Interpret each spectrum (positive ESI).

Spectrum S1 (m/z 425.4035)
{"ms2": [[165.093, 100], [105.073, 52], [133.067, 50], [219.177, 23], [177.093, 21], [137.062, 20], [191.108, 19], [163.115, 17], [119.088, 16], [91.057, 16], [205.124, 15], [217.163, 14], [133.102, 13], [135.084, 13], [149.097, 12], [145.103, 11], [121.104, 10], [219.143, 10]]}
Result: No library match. Formula: undetermined. Fragments with one fitting formula: 165.093 C10H13O2+, 145.103 C11H13+, 133.102 C10H13+. RT = 10.7 min

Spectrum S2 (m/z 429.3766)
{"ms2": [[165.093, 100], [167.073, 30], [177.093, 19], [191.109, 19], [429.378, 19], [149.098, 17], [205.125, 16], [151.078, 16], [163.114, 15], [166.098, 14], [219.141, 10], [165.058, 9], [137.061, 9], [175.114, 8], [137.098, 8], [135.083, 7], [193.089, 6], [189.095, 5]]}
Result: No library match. Formula: undetermined. Fragments with one fitting formula: 165.093 C10H13O2+, 137.098 C9H13O+. RT = 10.7 min

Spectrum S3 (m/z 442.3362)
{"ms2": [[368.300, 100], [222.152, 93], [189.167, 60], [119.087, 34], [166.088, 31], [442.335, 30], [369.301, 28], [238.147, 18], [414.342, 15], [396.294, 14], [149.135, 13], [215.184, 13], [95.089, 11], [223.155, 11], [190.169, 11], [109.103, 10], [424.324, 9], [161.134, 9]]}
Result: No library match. Formula: undetermined. Losses from the precursor: CO to 414.342. Fragments with one fitting formula: 161.134 C12H17+, 119.087 C9H11+, 109.103 C8H13+. RT = 10.8 min

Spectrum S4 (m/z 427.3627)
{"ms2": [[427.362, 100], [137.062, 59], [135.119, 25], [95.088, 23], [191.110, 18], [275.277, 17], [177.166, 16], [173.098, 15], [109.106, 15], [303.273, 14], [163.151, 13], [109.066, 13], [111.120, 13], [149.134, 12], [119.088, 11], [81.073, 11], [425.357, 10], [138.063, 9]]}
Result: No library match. Formula: undetermined. Fragments with one fitting formula: 149.134 C11H17+, 109.066 C7H9O+. RT = 10.0 min

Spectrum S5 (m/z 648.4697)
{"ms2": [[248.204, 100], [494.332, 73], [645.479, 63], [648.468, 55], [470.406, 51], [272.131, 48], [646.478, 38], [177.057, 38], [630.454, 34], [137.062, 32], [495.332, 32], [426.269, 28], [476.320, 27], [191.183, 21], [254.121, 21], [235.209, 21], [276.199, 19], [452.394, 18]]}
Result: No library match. Formula: undetermined. RT = 10.4 min

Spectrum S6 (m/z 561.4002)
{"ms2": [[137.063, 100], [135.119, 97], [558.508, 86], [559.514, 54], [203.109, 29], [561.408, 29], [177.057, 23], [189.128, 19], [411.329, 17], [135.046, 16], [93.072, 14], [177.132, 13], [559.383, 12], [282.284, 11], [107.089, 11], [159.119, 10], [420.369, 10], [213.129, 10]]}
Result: Ion formula probably C31H53N4O5+. Some main peaks are unassigned, so the spectrum may be mixed. RT = 10.4 min

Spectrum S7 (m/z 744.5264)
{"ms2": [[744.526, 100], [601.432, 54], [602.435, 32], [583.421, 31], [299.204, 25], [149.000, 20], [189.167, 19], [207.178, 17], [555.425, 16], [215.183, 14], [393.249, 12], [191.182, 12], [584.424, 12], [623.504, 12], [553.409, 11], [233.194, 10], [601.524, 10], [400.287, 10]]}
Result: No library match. Formula: undetermined. RT = 10.1 min

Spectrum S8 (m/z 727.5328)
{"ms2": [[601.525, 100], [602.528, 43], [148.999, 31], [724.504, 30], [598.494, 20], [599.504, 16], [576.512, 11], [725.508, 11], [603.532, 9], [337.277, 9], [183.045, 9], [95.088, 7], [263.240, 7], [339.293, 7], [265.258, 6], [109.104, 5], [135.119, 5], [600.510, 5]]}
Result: [M+H]+ of C41H75O8P; a weak lead is CCCCCC=CCC=CCCCCCCCC(=O)OC(COC(=O)CCCCCCCC=CCCCCCCCC)COP(=O)(O)OCC or something close to it. Estimated probability 0.60. RT = 10.9 min.
Ranked candidates for C41H75O8P [M+H]+: CCCCCC=CCC=CCCCCCCCC(=O)OC(COC(=O)CCCCCCCC=CCCCCCCCC)COP(=O)(O)OCC 0.60; CCCCCC=CCC=CCCCCCCCCCC(=O)OC(COC(=O)CCCCCCCC=CCCCCCC)COP(=O)(O)OCC 0.04; not listed 0.36
Annotated peaks: 183.045 = C12H7O2+; 263.240 = C18H31O+; 337.277 = C21H37O3+; 339.293 = C21H39O3+; 576.512 = C37H68O4+•; 601.525 = C39H69O4+ (C2H7O4P lost)

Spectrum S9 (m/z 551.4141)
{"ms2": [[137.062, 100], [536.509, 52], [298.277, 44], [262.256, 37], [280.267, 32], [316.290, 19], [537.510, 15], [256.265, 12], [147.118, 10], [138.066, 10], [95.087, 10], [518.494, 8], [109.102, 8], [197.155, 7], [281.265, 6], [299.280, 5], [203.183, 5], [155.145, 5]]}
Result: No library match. Formula: undetermined. Fragments with one fitting formula: 155.145 C10H19O+, 147.118 C11H15+, 109.102 C8H13+, 95.087 C7H11+. RT = 10.6 min

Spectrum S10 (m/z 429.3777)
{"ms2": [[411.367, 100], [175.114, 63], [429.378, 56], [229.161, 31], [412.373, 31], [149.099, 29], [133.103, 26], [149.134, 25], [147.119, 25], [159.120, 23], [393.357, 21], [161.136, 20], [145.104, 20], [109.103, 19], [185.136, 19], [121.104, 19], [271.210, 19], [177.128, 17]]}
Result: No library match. Formula: undetermined. Fragments with one fitting formula: 149.134 C11H17+. RT = 9.9 min

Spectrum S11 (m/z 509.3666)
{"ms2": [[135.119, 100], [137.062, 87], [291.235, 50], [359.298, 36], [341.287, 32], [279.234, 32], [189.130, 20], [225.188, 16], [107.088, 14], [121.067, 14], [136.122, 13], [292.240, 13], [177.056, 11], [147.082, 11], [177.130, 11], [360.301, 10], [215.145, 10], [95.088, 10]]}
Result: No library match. Formula: undetermined. RT = 10.3 min

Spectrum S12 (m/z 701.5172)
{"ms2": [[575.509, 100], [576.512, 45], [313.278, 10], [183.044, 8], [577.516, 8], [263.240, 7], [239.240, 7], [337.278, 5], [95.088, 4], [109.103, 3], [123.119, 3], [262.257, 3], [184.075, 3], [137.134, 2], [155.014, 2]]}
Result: [M+H]+ of C39H73O8P; a weak lead is 1-palmitoyl-2-linoleoyl-glycero-3-phosphoethanol, CCCCCC=CCC=CCCCCCCCC(=O)OC(COC(=O)CCCCCCCCCCCCCCC)COP(=O)(O)OCC or something close to it. Estimated probability 0.56. RT = 10.2 min.
Ranked candidates for C39H73O8P [M+H]+: 1-palmitoyl-2-linoleoyl-glycero-3-phosphoethanol, CCCCCC=CCC=CCCCCCCCC(=O)OC(COC(=O)CCCCCCCCCCCCCCC)COP(=O)(O)OCC 0.56; CCCCCC=CCC=CCCCCCCCC(=O)OCC(COP(=O)(O)OCC)OC(=O)CCCCCCCCCCCCCCC 0.13; CCCCCC=CCC=CCCCCCCCC(=O)OC(COC(=O)C(C)CCCCCCCCCCCCC)COP(=O)(O)OCC 0.03; not listed 0.28
Annotated peaks: 183.044 = C5H12O5P+; 239.240 = C16H31O+; 263.240 = C18H31O+; 313.278 = C19H37O3+; 337.278 = C21H37O3+; 575.509 = C37H67O4+ (C2H7O4P lost)

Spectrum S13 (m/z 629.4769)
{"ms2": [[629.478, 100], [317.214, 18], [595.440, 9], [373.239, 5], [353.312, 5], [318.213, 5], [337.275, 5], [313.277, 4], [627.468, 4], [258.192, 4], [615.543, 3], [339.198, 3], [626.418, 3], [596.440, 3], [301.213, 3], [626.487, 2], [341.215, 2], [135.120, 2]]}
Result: Ion formula probably C37H66NaO6+. This scan alone may not settle the call. Estimated probability 0.90. RT = 10.9 min.
Annotated peaks: 313.277 = C19H37O3+; 317.214 = C20H29O3+; 341.215 = C22H29O3+; 373.239 = C21H34NaO4+; 629.478 = C37H66NaO6+ precursor

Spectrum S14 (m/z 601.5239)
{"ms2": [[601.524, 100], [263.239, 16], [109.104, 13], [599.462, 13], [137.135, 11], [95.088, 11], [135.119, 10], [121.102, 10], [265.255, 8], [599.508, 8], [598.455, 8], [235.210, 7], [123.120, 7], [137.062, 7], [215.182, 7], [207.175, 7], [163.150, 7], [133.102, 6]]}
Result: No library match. Formula: undetermined. Fragments with one fitting formula: 163.150 C12H19+, 135.119 C10H15+, 133.102 C10H13+, 121.102 C9H13+. RT = 10.7 min

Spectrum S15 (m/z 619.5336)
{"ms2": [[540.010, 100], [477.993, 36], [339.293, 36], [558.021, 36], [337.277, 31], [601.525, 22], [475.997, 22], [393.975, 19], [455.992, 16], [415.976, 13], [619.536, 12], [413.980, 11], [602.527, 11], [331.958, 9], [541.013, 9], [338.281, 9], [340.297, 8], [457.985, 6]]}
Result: Ion formula probably C39H71O5+. Some main peaks are unassigned, so the spectrum may be mixed. RT = 10.7 min

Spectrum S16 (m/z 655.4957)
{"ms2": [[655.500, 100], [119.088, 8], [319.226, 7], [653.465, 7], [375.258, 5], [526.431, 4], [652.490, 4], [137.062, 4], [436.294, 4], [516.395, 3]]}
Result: Ion formula probably C39H68NaO6+. This scan alone may not settle the call. RT = 10.4 min

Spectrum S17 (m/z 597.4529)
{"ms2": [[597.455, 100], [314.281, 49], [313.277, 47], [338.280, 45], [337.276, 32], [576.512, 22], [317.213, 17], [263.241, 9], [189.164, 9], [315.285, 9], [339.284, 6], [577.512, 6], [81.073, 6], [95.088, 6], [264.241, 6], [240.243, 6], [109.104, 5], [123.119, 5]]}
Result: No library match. Formula: undetermined. Fragments with one fitting formula: 123.119 C9H15+. RT = 10.6 min

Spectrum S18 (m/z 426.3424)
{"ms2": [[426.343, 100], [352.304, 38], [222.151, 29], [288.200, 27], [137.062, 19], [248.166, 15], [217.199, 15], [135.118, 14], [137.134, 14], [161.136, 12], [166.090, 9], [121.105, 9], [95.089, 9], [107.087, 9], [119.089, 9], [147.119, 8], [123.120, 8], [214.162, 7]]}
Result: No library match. Formula: undetermined. Fragments with one fitting formula: 147.119 C11H15+, 137.134 C10H17+, 135.118 C10H15+. RT = 10.0 min

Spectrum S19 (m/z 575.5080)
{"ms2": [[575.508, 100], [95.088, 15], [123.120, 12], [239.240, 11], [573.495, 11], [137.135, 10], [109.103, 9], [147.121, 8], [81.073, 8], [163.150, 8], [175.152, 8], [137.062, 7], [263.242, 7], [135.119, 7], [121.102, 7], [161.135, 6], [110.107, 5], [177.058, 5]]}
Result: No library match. Formula: undetermined. Fragments with one fitting formula: 121.102 C9H13+, 109.103 C8H13+. RT = 10.3 min

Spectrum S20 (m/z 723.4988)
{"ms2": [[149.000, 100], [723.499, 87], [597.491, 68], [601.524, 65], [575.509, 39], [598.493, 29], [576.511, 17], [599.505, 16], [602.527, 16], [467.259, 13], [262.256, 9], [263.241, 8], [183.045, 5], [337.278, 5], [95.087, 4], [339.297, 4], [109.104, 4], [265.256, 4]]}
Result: Ion formula probably C39H73NaO8P+. Estimated probability 0.84. RT = 10.5 min.
Annotated peaks: 183.045 = C12H7O2+; 337.278 = C21H37O3+; 467.259 = C23H41NaO6P+; 575.509 = C37H67O4+ (C2H6NaO4P lost); 599.505 = C37H68NaO4+ (C2H5O4P lost); 601.524 = C37H70NaO4+ (C2H3O4P lost); 723.499 = C39H73NaO8P+ precursor

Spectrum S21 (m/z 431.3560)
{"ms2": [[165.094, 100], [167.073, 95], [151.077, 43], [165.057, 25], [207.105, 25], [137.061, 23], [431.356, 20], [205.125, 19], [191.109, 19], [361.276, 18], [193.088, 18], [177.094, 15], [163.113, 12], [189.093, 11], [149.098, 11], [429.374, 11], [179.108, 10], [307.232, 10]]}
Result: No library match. Formula: undetermined. Fragments with one fitting formula: 163.113 C11H15O+, 151.077 C9H11O2+, 149.098 C10H13O+. RT = 10.7 min

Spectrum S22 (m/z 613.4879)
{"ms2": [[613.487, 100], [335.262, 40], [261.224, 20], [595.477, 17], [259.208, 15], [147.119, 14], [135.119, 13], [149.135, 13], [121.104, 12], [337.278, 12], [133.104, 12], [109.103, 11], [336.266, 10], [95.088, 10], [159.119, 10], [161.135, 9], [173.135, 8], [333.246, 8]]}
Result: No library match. Formula: undetermined. RT = 10.1 min

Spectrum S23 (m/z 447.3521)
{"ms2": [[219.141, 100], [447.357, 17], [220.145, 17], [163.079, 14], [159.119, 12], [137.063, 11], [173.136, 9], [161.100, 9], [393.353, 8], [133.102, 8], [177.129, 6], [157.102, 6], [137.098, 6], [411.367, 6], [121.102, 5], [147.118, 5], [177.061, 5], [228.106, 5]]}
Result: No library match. Formula: undetermined. Fragments with one fitting formula: 157.102 C12H13+, 137.098 C9H13O+, 133.102 C10H13+. RT = 10.1 min

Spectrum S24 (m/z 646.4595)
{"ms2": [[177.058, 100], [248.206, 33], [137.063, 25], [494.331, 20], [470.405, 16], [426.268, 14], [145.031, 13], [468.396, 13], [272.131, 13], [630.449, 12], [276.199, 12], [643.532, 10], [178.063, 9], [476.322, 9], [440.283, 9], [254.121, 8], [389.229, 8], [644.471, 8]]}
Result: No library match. Formula: undetermined. RT = 10.4 min

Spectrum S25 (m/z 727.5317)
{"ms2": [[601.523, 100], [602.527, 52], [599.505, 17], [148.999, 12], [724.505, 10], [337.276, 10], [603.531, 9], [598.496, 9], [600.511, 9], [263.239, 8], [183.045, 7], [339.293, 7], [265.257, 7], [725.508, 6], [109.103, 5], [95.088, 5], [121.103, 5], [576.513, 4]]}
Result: [M+H]+ of C41H75O8P; a weak lead is CCCCCC=CCC=CCCCCCCCC(=O)OC(COC(=O)CCCCCCCC=CCCCCCCCC)COP(=O)(O)OCC or something close to it. Estimated probability 0.60. RT = 10.3 min.
Ranked candidates for C41H75O8P [M+H]+: CCCCCC=CCC=CCCCCCCCC(=O)OC(COC(=O)CCCCCCCC=CCCCCCCCC)COP(=O)(O)OCC 0.60; CCCCCC=CCC=CCCCCCCCCCC(=O)OC(COC(=O)CCCCCCCC=CCCCCCC)COP(=O)(O)OCC 0.04; not listed 0.36
Annotated peaks: 121.103 = C9H13+; 183.045 = C12H7O2+; 263.239 = C18H31O+; 337.276 = C21H37O3+; 339.293 = C21H39O3+; 599.505 = C39H67O4+ (C2H9O4P lost); 601.523 = C39H69O4+ (C2H7O4P lost)

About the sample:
Source given for the study: food metagenome
Instrument: maXis
Preparation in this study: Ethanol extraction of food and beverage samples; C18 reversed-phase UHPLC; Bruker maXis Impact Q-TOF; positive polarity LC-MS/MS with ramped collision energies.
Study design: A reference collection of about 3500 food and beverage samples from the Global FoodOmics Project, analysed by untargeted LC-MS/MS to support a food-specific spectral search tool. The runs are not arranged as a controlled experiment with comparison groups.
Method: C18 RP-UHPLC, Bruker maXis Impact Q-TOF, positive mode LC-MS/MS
Material: food and beverage
Extract: ethanol
Data set: Global Foodomics dataset 3500
